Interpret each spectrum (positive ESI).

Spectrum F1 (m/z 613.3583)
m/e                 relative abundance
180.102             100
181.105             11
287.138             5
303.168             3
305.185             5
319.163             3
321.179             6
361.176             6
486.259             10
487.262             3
Ion C33H49N4O7+, likely [M+H]+ of C33H48N4O7; structure open. Class: Tetrapyrroles and derivatives. Confidence 0.88. tR 6.0 min.
Peak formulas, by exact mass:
180.102 = C10H14NO2+
287.138 = C16H19N2O3+
305.185 = C17H25N2O3+
361.176 = C19H25N2O5+
486.259 = C26H36N3O6+

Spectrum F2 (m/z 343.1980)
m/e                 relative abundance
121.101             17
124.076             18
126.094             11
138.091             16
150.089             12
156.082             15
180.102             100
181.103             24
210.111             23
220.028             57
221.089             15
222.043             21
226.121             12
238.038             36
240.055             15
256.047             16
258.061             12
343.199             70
Ion formula probably C18H28N2NaO3+. Another ion of the same compound would help confirm this. Confidence 0.79. tR 5.9 min.
Peak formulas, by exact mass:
121.101 = C9H13+
124.076 = C7H10NO+
138.091 = C8H12NO+
150.089 = C7H13NNaO+
156.082 = C11H10N+
180.102 = C10H14NO2+
210.111 = C9H17NNaO3+
221.089 = C9H14N2NaO3+
226.121 = C13H17NNaO+
343.199 = C18H28N2NaO3+ (precursor)

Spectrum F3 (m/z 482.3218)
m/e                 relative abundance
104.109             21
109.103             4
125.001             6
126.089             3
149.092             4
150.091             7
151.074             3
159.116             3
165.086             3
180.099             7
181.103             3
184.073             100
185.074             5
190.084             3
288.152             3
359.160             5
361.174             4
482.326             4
Ion formula probably C23H49NO7P+. Another ion of the same compound would help confirm this. Confidence 0.83. tR 6.4 min.
Peak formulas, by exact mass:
125.001 = C2H6O4P+
150.091 = C9H12NO+
184.073 = C5H15NO4P+
482.326 = C23H49NO7P+ (precursor)

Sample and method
Organism: Homo sapiens
Acquired on: maXis
Method: aqueous extract, maXis
Material: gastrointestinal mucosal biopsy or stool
Project: Human dataset
Accession: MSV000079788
